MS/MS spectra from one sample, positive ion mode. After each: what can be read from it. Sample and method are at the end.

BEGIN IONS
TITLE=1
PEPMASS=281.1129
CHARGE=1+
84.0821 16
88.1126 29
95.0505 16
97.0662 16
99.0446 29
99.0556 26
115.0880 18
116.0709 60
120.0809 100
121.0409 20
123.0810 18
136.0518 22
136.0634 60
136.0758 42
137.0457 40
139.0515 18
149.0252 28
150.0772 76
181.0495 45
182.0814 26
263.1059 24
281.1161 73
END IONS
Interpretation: By mass alone: 137.0457 C5H5N4O+, 136.0758 C8H10NO+, 120.0809 C8H10N+, 116.0709 C5H10NO2+, 99.0556 C4H7N2O+, 99.0446 C5H7O2+, 88.1126 C5H14N+. Commonly read as 136.0758 (tyrosine immonium), 120.0809 (phenylalanine immonium), though other structures fit. Formula: undetermined. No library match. Observed at 0.6 min.

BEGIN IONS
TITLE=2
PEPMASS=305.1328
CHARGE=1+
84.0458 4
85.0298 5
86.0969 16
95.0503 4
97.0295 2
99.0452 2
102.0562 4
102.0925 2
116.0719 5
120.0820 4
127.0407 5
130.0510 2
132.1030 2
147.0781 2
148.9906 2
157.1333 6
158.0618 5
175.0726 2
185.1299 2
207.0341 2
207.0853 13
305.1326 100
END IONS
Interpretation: By mass alone: 86.0969 C5H12N+. Commonly read as 86.0969 (leucine or isoleucine immonium), though other structures fit. Formula: undetermined. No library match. Observed at 0.6 min.

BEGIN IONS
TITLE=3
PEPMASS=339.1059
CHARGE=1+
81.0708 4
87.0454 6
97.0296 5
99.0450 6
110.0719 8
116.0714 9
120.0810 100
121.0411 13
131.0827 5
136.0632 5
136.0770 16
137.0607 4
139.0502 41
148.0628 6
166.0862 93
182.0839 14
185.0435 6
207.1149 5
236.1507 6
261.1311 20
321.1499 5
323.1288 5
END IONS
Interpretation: By mass alone: 139.0502 C6H7N2O2+, 120.0810 C8H10N+. Commonly read as 120.0810 (phenylalanine immonium), though other structures fit. Ranked ion formulas (unconfirmed): C10H20N4O7P+ (69% of fragment height). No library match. Observed at 0.6 min.

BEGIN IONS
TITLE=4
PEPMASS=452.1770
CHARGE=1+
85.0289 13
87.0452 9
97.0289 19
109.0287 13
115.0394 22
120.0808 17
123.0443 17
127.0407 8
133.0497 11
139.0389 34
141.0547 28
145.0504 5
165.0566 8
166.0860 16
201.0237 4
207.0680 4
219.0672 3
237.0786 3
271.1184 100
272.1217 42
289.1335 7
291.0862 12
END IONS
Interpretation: Tentatively COc1cc(OC2OC(COC3OCC(O)(CO)C3O)C(O)C(O)C2O)ccc1O or a related isomer (C18H26O12, [M+NH4]+). Confidence 0.51. Observed at 0.6 min.
Annotated peaks: 85.0289 = C4H5O2+ | 97.0289 = C5H5O2+ | 109.0287 = C6H5O2+ | 115.0394 = C5H7O3+ | 123.0443 = C7H7O2+ | 133.0497 = C5H9O4+ | 139.0389 = C7H7O3+ | 141.0547 = C7H9O3+ | 145.0504 = C6H9O4+ | 166.0860 = C9H12NO2+ | 271.1184 = C13H19O6+ (loss of C5H11NO6) | 291.0862 = C15H15O6+ (loss of C3H15NO6)

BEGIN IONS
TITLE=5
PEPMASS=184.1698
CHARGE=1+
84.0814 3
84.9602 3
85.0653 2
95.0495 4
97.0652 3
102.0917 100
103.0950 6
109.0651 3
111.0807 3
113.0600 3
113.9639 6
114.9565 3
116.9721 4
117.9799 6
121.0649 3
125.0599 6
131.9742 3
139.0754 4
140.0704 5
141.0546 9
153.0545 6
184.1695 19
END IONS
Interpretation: Likely formula C11H21NO ([M+H]+, ion C11H22NO+). Confidence 0.75. Observed at 0.6 min.
Annotated peaks: 95.0495 = C6H7O+ (loss of C5H15N) | 102.0917 = C5H12NO+ (loss of C6H10) | 184.1695 = C11H22NO+ precursor

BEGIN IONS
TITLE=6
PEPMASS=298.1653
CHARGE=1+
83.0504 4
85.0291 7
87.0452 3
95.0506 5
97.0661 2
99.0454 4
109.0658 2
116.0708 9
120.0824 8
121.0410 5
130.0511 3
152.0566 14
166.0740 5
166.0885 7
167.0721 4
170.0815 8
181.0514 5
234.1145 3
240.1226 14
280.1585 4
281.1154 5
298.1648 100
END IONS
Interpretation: By mass alone: 170.0815 C8H12NO3+, 116.0708 C5H10NO2+, 85.0291 C4H5O2+. Formula: undetermined. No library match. Observed at 0.6 min.

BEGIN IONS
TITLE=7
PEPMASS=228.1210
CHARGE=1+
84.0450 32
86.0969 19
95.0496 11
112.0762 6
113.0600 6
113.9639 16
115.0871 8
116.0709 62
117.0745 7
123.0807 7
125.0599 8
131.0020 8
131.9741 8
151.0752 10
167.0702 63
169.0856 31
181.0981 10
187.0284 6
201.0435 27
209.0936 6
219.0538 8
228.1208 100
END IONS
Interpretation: Ion formula probably C9H19NNaO4+. Another ion of the same compound would help confirm this. Confidence 0.87. Observed at 0.6 min.
Annotated peaks: 84.0450 = C4H6NO+ (loss of C5H13NaO3) | 86.0969 = C5H12N+ (loss of C4H7NaO4) | 95.0496 = C6H7O+ (loss of C3H12NNaO3) | 112.0762 = C6H10NO+ (loss of C3H9NaO3) | 113.0600 = C6H9O2+ (loss of C3H10NNaO2) | 116.0709 = C5H10NO2+ (loss of C4H9NaO2) | 125.0599 = C7H9O2+ (loss of C2H10NNaO2) | 151.0752 = C9H11O2+ (loss of H8NNaO2) | 169.0856 = C9H13O3+ (loss of H6NNaO) | 228.1208 = C9H19NNaO4+ precursor

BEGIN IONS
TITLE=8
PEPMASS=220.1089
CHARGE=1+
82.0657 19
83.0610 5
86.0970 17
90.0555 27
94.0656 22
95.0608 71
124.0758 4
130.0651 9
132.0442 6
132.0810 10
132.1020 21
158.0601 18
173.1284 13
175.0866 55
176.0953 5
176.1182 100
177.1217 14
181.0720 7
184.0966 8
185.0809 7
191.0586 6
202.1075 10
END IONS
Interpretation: Likely formula C11H13N3O2 ([M+H]+, ion C11H14N3O2+). Confidence 0.77. Observed at 0.6 min.
Annotated peaks: 82.0657 = C5H8N+ (loss of C6H6N2O2) | 83.0610 = C4H7N2+ (loss of C7H7NO2) | 90.0555 = C3H8NO2+ (loss of C8H6N2) | 94.0656 = C6H8N+ (loss of C5H6N2O2) | 95.0608 = C5H7N2+ (loss of C6H7NO2) | 130.0651 = C9H8N+ (loss of C2H6N2O2) | 132.0442 = C8H6NO+ (loss of C3H8N2O) | 132.0810 = C9H10N+ (loss of C2H4N2O2) | 158.0601 = C10H8NO+ (loss of CH6N2O) | 175.0866 = C10H11N2O+ (loss of CH3NO) | 176.1182 = C10H14N3+ (loss of CO2)

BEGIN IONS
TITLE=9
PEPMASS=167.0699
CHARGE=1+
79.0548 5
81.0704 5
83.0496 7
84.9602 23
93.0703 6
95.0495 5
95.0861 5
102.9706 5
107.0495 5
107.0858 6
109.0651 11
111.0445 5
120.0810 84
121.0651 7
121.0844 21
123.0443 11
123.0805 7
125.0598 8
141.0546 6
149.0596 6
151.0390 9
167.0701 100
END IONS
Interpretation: By mass alone: 141.0546 C7H9O3+, 125.0598 C7H9O2+, 123.0443 C7H7O2+, 121.0651 C8H9O+, 111.0445 C6H7O2+, 109.0651 C7H9O+, 107.0858 C8H11+, 107.0495 C7H7O+, 95.0861 C7H11+, 95.0495 C6H7O+, 93.0703 C7H9+, 83.0496 C5H7O+, 81.0704 C6H9+, 79.0548 C6H7+. Formula: undetermined. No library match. Observed at 0.7 min.

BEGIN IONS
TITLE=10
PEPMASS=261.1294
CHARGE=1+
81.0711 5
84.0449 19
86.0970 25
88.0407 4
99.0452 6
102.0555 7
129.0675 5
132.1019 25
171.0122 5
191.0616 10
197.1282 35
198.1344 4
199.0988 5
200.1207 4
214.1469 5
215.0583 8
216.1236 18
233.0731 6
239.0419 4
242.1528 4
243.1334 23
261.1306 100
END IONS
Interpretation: Formula: undetermined. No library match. Observed at 0.7 min.

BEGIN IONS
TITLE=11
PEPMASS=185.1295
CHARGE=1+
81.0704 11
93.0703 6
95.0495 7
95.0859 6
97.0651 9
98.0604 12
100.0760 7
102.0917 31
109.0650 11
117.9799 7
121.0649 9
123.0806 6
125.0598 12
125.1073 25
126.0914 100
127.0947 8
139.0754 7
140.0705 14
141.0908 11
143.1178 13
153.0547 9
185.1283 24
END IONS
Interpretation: Likely formula C9H16N2O2 ([M+H]+, ion C9H17N2O2+). Confidence 0.81. Observed at 0.7 min.
Annotated peaks: 81.0704 = C6H9+ (loss of C3H8N2O2) | 93.0703 = C7H9+ (loss of C2H8N2O2) | 95.0495 = C6H7O+ (loss of C3H10N2O) | 95.0859 = C7H11+ (loss of C2H6N2O2) | 97.0651 = C6H9O+ (loss of C3H8N2O) | 98.0604 = C5H8NO+ (loss of C4H9NO) | 100.0760 = C5H10NO+ (loss of C4H7NO) | 102.0917 = C5H12NO+ (loss of C4H5NO) | 109.0650 = C7H9O+ (loss of C2H8N2O) | 121.0649 = C8H9O+ (loss of CH8N2O) | 125.0598 = C7H9O2+ (loss of C2H8N2) | 125.1073 = C7H13N2+ (loss of C2H4O2) | 126.0914 = C7H12NO+ (loss of C2H5NO) | 139.0754 = C8H11O2+ (loss of CH6N2) | 140.0705 = C7H10NO2+ (loss of C2H7N) | 141.0908 = C8H13O2+ (loss of CH4N2) | 143.1178 = C7H15N2O+ (loss of C2H2O) | 185.1283 = C9H17N2O2+ precursor
Ranked candidates for C9H16N2O2 [M+H]+: N-[3-(2-oxopyrrolidin-1-yl)propyl]acetamide, CC(=O)NCCCN1CCCC1=O, p=0.47 | other, p=0.53

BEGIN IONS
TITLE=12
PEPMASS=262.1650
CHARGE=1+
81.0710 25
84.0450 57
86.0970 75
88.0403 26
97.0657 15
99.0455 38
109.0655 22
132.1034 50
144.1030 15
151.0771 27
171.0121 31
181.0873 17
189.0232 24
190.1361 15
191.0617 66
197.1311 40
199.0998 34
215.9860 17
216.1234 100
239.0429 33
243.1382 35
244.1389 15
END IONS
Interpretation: Likely formula C12H23NO5 ([M+H]+, ion C12H24NO5+). Observed at 0.7 min.

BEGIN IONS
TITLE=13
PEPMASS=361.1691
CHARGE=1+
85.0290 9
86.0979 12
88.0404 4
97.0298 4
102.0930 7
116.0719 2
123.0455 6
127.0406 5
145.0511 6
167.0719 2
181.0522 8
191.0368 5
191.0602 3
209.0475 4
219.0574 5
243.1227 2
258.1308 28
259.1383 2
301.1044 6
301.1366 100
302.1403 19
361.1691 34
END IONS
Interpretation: By mass alone: 145.0511 C7H5N4+, 85.0290 C4H5O2+. Formula: undetermined. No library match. Observed at 0.7 min.

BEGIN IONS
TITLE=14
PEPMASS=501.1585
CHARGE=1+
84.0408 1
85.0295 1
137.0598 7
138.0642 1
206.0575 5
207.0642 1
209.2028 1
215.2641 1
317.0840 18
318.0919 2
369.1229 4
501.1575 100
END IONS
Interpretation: Tentatively COc1cc(OC)c(OC2OC(COC3OCC(O)(CO)C3O)C(O)C(O)C2O)c(OC)c1 or a related isomer (C20H30O13, [M+Na]+). Likely class: Organooxygen compounds. Confidence 0.51. Observed at 0.7 min.
Annotated peaks: 137.0598 = C8H9O2+ | 206.0575 = C11H10O4+• | 317.0840 = C11H18NaO9+ (loss of C9H12O4) | 501.1575 = C20H30NaO13+ precursor

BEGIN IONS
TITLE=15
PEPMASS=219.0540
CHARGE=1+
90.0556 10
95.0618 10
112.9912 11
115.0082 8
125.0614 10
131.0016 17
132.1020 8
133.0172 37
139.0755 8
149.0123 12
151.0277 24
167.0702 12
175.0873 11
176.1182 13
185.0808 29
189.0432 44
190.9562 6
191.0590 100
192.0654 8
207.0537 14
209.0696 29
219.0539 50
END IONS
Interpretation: Neutral losses: CO to 191.0590, CH2O to 189.0432. By mass alone: 90.0556 C3H8NO2+. Formula: undetermined. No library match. Observed at 0.7 min.

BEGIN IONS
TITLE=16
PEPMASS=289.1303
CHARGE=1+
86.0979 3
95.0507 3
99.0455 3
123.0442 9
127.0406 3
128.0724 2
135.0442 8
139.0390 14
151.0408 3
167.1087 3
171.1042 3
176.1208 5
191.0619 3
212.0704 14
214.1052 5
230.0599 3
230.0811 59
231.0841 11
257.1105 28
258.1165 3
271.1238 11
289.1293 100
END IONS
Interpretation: Ion formula probably C14H17N4O3+. A better scan would help confirm this. Confidence 0.85. Observed at 0.7 min.
Annotated peaks: 123.0442 = C7H7O2+ (loss of C7H10N4O) | 135.0442 = C8H7O2+ (loss of C6H10N4O) | 139.0390 = C7H7O3+ (loss of C7H10N4) | 212.0704 = C13H10NO2+ (loss of CH7N3O) | 230.0811 = C13H12NO3+ (loss of CH5N3) | 289.1293 = C14H17N4O3+ precursor

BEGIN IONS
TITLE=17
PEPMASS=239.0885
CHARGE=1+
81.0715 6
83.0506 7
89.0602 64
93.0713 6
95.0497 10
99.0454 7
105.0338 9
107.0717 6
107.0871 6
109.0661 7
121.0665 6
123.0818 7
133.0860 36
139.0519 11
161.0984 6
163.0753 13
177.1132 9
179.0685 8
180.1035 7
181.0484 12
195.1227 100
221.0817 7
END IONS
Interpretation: By mass alone: 133.0860 C6H13O3+, 95.0497 C6H7O+, 89.0602 C4H9O2+. Commonly read as 133.0860 (polyethylene glycol unit), 89.0602 (polyethylene glycol unit), though other structures fit. Formula: undetermined. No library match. Observed at 0.7 min.

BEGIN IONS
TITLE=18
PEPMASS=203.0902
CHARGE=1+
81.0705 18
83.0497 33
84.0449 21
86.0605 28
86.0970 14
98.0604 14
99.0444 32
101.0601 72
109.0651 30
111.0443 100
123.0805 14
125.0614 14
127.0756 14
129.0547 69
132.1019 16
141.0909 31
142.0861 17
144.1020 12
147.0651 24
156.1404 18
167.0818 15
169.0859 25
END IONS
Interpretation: By mass alone: 142.0861 C7H12NO2+, 141.0909 C8H13O2+, 129.0547 C6H9O3+, 127.0756 C7H11O2+, 111.0443 C6H7O2+, 109.0651 C7H9O+, 101.0601 C5H9O2+, 99.0444 C5H7O2+, 98.0604 C5H8NO+, 86.0605 C4H8NO+, 84.0449 C4H6NO+, 83.0497 C5H7O+, 81.0705 C6H9+. Commonly read as 84.0449 (glutamate or glutamine fragment), though other structures fit. Formula: undetermined. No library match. Observed at 0.8 min.

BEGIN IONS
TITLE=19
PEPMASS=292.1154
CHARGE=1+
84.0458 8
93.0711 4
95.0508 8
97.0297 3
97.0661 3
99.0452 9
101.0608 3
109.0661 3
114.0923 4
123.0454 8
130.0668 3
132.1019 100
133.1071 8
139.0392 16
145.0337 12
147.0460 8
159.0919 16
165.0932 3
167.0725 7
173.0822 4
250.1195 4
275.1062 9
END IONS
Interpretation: By mass alone: 159.0919 C10H11N2+, 139.0392 C7H7O3+, 132.1019 C6H14NO2+. Commonly read as 159.0919 (tryptophan immonium), though other structures fit. Formula: undetermined. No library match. Observed at 0.8 min.

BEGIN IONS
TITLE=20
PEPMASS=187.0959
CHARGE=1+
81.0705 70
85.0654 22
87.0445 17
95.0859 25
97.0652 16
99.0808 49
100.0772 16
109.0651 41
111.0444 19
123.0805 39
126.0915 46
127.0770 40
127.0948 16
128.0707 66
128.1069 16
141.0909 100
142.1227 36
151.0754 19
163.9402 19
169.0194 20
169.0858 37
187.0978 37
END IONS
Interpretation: Neutral losses: H2O to 169.0858, 2 H2O to 151.0754, CH2O2 to 141.0909. By mass alone: 141.0909 C8H13O2+, 128.0707 C6H10NO2+, 126.0915 C7H12NO+, 111.0444 C6H7O2+, 109.0651 C7H9O+, 99.0808 C6H11O+, 97.0652 C6H9O+, 95.0859 C7H11+, 87.0445 C4H7O2+, 85.0654 C5H9O+, 81.0705 C6H9+. Formula: undetermined. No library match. Observed at 0.8 min.

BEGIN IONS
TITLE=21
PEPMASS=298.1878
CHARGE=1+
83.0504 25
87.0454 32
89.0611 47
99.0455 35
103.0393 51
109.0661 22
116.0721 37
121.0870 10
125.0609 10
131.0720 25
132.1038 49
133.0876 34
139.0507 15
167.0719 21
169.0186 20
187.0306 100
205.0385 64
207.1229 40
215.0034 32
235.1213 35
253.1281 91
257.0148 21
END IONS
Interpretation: By mass alone: 139.0507 C6H7N2O2+. Formula: undetermined. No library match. Observed at 0.8 min.

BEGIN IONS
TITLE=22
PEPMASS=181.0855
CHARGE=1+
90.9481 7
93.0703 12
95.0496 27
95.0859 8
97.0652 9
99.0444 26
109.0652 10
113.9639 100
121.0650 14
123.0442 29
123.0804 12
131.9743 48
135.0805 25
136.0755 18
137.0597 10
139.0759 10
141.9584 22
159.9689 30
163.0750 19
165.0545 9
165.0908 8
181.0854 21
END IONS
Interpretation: Ion formula probably C10H13O3+. Observed at 0.8 min.

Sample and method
Source given for the study: environmental samples
Acquired on: Q-Exactive
Preparation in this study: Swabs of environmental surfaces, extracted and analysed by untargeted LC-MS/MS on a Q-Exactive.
Setting: human habitat
Material: environmental swab
Data set: MS Human Habitat Group 2
